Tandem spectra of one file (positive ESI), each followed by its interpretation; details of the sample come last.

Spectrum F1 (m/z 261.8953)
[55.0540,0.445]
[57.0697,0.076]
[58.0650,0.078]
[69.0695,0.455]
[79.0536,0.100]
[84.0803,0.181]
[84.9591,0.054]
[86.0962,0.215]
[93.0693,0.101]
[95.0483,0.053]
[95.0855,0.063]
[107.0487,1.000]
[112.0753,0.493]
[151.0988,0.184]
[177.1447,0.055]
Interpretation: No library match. Formula: undetermined. Low-mass fragments fit 58.0650 C3H8N+, 57.0697 C4H9+, 55.0540 C4H7+. Retention time: 776 s.

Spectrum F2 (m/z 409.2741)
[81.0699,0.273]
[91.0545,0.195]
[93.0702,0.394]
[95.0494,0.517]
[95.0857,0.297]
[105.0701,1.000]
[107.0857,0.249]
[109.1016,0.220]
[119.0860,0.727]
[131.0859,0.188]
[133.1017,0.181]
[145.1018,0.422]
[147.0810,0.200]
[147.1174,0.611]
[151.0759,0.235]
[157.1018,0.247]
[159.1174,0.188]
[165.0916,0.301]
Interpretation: Likely formula C27H36O3 ([M+H]+, ion C27H37O3+). Retention time: 776 s.
Peaks: 133.1017: C10H13+ | 131.0859: C10H11+ | 119.0860: C9H11+ | 109.1016: C8H13+ | 107.0857: C8H11+ | 105.0701: C8H9+ | 95.0857: C7H11+ | 95.0494: C6H7O+ | 93.0702: C7H9+ | 91.0545: C7H7+ | 81.0699: C6H9+
Possible structures for C27H36O3 [M+H]+ (probability): Apo-10'-violaxanthal, CC(C=CC=O)=CC=CC=C(C)C=CC=C(C)C=CC12OC1(C)CC(O)CC2(C)C 0.23 | CC(C=CC=O)=CC=CC=C(C)C=CC=C(C)C1C=C2C(C)(C)CC(O)CC2(C)O1 (in silico) 0.05 | CC(=O)CCCC(C)(C)C(=O)C=CC(C)=CC=CC(C)=CC=CC=C(C)C=CC=O 0.03 | none of these 0.69

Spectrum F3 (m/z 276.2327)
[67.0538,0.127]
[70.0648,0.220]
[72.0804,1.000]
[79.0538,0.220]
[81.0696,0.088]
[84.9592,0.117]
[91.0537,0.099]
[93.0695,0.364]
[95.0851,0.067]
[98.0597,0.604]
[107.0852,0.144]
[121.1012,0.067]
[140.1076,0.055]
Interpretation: Tentatively the lipid FA 14:3 amide of pyrrolidine (C18H29NO, [M+H]+). Retention time: 777 s.
Peaks: 140.1076: C8H14NO+ | 121.1012: C9H13+ | 107.0852: C8H11+ | 98.0597: C5H8NO+ | 95.0851: C7H11+ | 93.0695: C7H9+ | 91.0537: C7H7+ | 81.0696: C6H9+ | 79.0538: C6H7+ | 72.0804: C4H10N+ | 70.0648: C4H8N+ | 67.0538: C5H7+

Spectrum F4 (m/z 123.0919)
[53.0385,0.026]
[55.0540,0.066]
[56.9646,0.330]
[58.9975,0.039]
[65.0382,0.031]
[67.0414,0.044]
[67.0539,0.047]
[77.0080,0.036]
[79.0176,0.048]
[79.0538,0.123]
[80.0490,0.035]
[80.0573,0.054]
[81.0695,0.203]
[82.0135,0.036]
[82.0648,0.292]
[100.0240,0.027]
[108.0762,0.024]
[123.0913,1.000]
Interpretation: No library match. Formula: undetermined. Low-mass fragments fit 82.0648 C5H8N+, 81.0695 C6H9+, 80.0490 C5H6N+, 79.0538 C6H7+, 67.0539 C5H7+, 65.0382 C5H5+, 55.0540 C4H7+, 53.0385 C4H5+. Retention time: 782 s.

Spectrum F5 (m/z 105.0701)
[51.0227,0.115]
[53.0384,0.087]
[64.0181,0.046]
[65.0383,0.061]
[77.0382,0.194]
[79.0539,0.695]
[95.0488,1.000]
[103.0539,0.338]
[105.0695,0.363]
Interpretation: Ion formula C8H9+; adduct and structure open. Retention time: 788 s.

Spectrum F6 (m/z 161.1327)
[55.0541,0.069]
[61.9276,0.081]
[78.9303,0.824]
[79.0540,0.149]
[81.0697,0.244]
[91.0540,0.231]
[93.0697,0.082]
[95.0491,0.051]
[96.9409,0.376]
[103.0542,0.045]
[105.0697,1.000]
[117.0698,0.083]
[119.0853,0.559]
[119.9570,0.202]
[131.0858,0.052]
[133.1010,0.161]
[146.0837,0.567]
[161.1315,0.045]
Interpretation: Ion formula probably C12H17+. Retention time: 788 s.
Peaks: 161.1315: C12H17+ precursor | 133.1010: C10H13+ loss of C2H4 | 131.0858: C10H11+ loss of C2H6 | 119.0853: C9H11+ loss of C3H6 | 117.0698: C9H9+ loss of C3H8 | 105.0697: C8H9+ loss of C4H8 | 103.0542: C8H7+ loss of C4H10 | 93.0697: C7H9+ loss of C5H8 | 91.0540: C7H7+ loss of C5H10 | 81.0697: C6H9+ loss of C6H8 | 79.0540: C6H7+ loss of C6H10 | 55.0541: C4H7+
Possible structures for C12H18O [M+H-H2O]+ (probability): 1-ethenyl-2-methyl-5-prop-1-en-2-ylcyclohex-2-en-1-ol, C=CC1(O)CC(C(=C)C)CC=C1C 0.13 | CC1(C)C2CC=C(C3(O)CC3)C1C2 0.12 | 3-(6,6-dimethyl-2-bicyclo[3.1.1]hept-2-enyl)prop-2-en-1-ol, CC1(C)C2CC=C(C=CCO)C1C2 0.03 | none of these 0.72

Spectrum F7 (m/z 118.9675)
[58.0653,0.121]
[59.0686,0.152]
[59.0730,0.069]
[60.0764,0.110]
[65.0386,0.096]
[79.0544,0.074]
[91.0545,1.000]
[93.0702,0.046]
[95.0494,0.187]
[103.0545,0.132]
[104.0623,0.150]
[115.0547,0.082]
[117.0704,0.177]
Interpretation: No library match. Formula: undetermined. Retention time: 789 s.

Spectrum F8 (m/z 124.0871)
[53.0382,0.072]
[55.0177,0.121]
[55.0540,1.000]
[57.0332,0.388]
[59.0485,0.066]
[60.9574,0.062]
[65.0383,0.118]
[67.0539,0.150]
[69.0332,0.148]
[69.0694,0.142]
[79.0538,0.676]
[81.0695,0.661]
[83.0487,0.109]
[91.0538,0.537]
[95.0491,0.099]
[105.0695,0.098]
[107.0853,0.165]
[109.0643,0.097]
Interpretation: Likely formula C6H9N3 ([M+H]+, ion C6H10N3+). Retention time: 794 s.

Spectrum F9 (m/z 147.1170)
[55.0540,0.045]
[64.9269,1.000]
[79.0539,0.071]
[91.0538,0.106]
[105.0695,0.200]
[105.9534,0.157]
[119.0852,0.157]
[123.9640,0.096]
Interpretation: Ion formula C11H15+; adduct and structure open. Much of the strong signal is not assigned to this ion. Retention time: 794 s.

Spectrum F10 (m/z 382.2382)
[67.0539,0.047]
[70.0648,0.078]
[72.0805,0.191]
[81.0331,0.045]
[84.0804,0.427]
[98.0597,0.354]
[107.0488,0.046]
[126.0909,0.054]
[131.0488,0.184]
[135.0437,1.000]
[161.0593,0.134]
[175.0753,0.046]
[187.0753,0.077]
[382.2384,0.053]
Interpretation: Tentatively O=C(C=CC=CCCCCCCC=Cc1ccc2c(c1)OCO2)N1CCCC1 or a related isomer (C24H31NO3, [M+H]+). Likely class: Benzodioxoles. Retention time: 796 s.
Peaks: 382.2384: C24H32NO3+ precursor | 187.0753: C12H11O2+ | 175.0753: C11H11O2+ | 161.0593: C10H9O2+ | 135.0437: C8H7O2+ | 131.0488: C9H7O+ | 126.0909: C7H12NO+ | 107.0488: C7H7O+ | 98.0597: C5H8NO+ | 84.0804: C5H10N+ | 81.0331: C5H5O+ | 72.0805: C4H10N+ | 70.0648: C4H8N+ | 67.0539: C5H7+
Possible structures for C24H31NO3 [M+H]+ (probability): O=C(C=CC=CCCCCCCC=Cc1ccc2c(c1)OCO2)N1CCCC1 0.19 | CC(C)CNC(=O)C=CC=CC=CCCCCC=Cc1ccc2c(c1)OCO2 (in silico) 0.04 | none of these 0.77

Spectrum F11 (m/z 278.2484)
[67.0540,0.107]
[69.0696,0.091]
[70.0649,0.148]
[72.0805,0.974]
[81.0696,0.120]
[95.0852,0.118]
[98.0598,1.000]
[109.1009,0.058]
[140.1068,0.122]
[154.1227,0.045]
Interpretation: Probably FA 14:2 amide of pyrrolidine, C18H31NO, as [M+H]+. Retention time: 797 s.
Peaks: 154.1227: C9H16NO+ | 140.1068: C8H14NO+ | 109.1009: C8H13+ | 98.0598: C5H8NO+ | 95.0852: C7H11+ | 81.0696: C6H9+ | 72.0805: C4H10N+ | 70.0649: C4H8N+ | 69.0696: C5H9+ | 67.0540: C5H7+

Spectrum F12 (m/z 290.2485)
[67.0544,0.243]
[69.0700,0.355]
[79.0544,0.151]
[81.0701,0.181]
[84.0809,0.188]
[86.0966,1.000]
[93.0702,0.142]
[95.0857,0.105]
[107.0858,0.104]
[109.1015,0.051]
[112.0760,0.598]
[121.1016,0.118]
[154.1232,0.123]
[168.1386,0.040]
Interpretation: Tentatively the lipid FA 14:3 amide of piperidine (C19H31NO, [M+H]+). Retention time: 797 s.
Peaks: 168.1386: C10H18NO+ | 121.1016: C9H13+ | 112.0760: C6H10NO+ | 109.1015: C8H13+ | 107.0858: C8H11+ | 95.0857: C7H11+ | 93.0702: C7H9+ | 86.0966: C5H12N+ | 84.0809: C5H10N+ | 81.0701: C6H9+ | 79.0544: C6H7+ | 69.0700: C5H9+ | 67.0544: C5H7+

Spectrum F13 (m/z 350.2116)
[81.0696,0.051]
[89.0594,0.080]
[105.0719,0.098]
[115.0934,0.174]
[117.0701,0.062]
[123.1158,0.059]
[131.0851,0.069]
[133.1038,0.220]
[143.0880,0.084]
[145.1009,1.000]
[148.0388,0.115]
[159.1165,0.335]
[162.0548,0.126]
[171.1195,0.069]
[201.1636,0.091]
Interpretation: Ion formula probably C23H28NO2+. Retention time: 804 s.
Peaks: 201.1636: C15H21+ | 162.0548: C9H8NO2+ | 159.1165: C12H15+ | 148.0388: C8H6NO2+ | 145.1009: C11H13+ | 131.0851: C10H11+ | 123.1158: C9H15+ | 117.0701: C9H9+ | 81.0696: C6H9+

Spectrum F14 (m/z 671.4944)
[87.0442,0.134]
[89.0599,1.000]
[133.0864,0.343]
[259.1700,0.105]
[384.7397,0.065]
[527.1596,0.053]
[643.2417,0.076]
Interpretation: Ion formula probably C34H71O12+. Another ion of the same compound would help confirm this. Retention time: 805 s.
Peaks: 133.0864: C6H13O3+ | 89.0599: C4H9O2+ | 87.0442: C4H7O2+

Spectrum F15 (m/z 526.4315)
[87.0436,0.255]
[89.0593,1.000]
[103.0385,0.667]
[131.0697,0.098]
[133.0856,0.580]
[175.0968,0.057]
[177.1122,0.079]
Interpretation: Tentatively CCCCCCCCCCCCCOCCOCCOCCOCCOCCOCCOCCO or a related isomer (C27H56O8, [M+NH4]+). Likely class: Organooxygen compounds. Retention time: 810 s.
Peaks: 175.0968: C8H15O4+ | 131.0697: C6H11O3+ | 103.0385: C4H7O3+ | 87.0436: C4H7O2+
Possible structures for C27H56O8 [M+NH4]+ (probability): CCCCCCCCCCCCCOCCOCCOCCOCCOCCOCCOCCO 0.52 | none of these 0.48

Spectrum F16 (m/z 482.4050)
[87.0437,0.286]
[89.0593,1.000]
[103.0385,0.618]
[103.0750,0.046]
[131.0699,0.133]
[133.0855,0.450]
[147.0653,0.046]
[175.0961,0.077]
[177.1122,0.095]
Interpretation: Tentatively CCCCCCCCCCCCCOCCOCCOCCOCCOCCOCCO or a related isomer (C25H52O7, [M+NH4]+). Likely class: Organooxygen compounds. Retention time: 810 s.
Peaks: 175.0961: C8H15O4+ | 147.0653: C6H11O4+ | 131.0699: C6H11O3+ | 103.0750: C5H11O2+ | 103.0385: C4H7O3+ | 87.0437: C4H7O2+
Possible structures for C25H52O7 [M+NH4]+ (probability): CCCCCCCCCCCCCOCCOCCOCCOCCOCCOCCO 0.53 | none of these 0.47

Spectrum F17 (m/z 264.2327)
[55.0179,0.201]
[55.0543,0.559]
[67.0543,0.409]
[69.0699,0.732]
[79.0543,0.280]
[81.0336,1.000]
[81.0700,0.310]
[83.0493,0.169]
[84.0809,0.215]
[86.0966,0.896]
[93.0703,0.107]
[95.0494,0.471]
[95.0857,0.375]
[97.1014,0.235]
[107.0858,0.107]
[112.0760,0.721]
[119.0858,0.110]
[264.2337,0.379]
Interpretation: Tentatively the lipid FA 12:2 amide of piperidine (C17H29NO, [M+H]+). Retention time: 812 s.
Peaks: 264.2337: C17H30NO+ precursor | 119.0858: C9H11+ | 112.0760: C6H10NO+ | 107.0858: C8H11+ | 97.1014: C7H13+ | 95.0857: C7H11+ | 95.0494: C6H7O+ | 93.0703: C7H9+ | 86.0966: C5H12N+ | 84.0809: C5H10N+ | 83.0493: C5H7O+ | 81.0700: C6H9+ | 81.0336: C5H5O+ | 79.0543: C6H7+ | 69.0699: C5H9+ | 67.0543: C5H7+ | 55.0543: C4H7+ | 55.0179: C3H3O+

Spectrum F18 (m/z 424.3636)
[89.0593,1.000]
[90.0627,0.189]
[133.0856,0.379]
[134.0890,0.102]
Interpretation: [M+NH4]+ of C22H46O6; probably Laureth-5, CCCCCCCCCCCCOCCOCCOCCOCCOCCO or a near isomer. Likely class: Organooxygen compounds. Retention time: 815 s.
Possible structures for C22H46O6 [M+NH4]+ (probability): Laureth-5, CCCCCCCCCCCCOCCOCCOCCOCCOCCO 0.77 | none of these 0.23

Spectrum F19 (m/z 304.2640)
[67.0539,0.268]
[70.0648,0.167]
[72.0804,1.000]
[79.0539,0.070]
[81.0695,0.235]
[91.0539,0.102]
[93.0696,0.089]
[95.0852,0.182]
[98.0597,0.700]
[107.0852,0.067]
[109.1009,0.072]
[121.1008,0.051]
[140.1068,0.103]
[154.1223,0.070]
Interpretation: Tentatively the lipid FA 16:3 amide of pyrrolidine (C20H33NO, [M+H]+). Retention time: 816 s.
Peaks: 154.1223: C9H16NO+ | 140.1068: C8H14NO+ | 121.1008: C9H13+ | 109.1009: C8H13+ | 107.0852: C8H11+ | 98.0597: C5H8NO+ | 95.0852: C7H11+ | 93.0696: C7H9+ | 91.0539: C7H7+ | 81.0695: C6H9+ | 79.0539: C6H7+ | 72.0804: C4H10N+ | 70.0648: C4H8N+ | 67.0539: C5H7+

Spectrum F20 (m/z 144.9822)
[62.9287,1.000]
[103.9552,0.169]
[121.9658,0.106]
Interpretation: Likely inorganic or metal-containing ion. Retention time: 823 s.

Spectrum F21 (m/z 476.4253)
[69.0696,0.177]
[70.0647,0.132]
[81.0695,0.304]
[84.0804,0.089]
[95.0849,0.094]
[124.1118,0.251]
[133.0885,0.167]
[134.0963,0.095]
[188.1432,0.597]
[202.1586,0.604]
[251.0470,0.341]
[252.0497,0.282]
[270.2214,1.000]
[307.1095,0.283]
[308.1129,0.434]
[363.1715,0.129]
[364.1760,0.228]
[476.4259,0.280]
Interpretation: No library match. Tentative formulas, best first: C34H54N+, score 0.25. Low-mass fragments fit 134.0963 C9H12N+, 124.1118 C8H14N+, 95.0849 C7H11+, 84.0804 C5H10N+, 81.0695 C6H9+, 70.0647 C4H8N+, 69.0696 C5H9+. Retention time: 824 s.

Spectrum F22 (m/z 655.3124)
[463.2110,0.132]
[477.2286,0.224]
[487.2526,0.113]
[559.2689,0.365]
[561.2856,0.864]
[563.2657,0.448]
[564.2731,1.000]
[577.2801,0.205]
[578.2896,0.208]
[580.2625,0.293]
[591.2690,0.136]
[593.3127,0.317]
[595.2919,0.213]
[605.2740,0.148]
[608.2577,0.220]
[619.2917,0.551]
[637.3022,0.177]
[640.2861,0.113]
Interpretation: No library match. Tentative formulas, best first: C37H43N4O7+, score 0.15. Retention time: 826 s.

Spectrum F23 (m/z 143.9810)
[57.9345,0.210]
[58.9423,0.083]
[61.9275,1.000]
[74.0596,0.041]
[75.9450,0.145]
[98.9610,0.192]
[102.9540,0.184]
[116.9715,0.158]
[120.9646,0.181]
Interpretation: Likely inorganic or metal-containing ion. Retention time: 827 s.

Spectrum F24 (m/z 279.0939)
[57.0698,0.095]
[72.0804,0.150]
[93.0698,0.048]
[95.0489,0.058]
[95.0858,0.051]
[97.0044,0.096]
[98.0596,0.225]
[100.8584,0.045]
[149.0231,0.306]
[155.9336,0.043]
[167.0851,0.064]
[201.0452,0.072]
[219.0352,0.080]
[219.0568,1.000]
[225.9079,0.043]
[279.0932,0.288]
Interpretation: Ion formula probably C18H16OP+. Much of the strong signal is not assigned to this ion. Retention time: 831 s.

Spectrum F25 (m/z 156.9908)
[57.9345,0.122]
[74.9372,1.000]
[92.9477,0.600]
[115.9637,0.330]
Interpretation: Likely inorganic or metal-containing ion. Retention time: 838 s.

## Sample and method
Species: Piper nigrum
Method: Orbitrap ID-X, LC-MS/MS
Data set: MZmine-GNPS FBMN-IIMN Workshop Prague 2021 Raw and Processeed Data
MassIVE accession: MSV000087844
